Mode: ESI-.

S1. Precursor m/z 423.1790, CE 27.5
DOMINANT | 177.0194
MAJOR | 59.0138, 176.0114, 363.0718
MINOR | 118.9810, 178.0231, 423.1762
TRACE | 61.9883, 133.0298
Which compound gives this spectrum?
Candidate ion formulas, none certain: C17H31N2O8S- (75% of fragment height). Fragments with one fitting formula: 59.0138 C2H3O2-.

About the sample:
Study organism: Coriandrum sativum
Acquired on: Q Exactive
Study: Reference metabolome of Coriandrum sativum, several tissues, redundant spectra removed
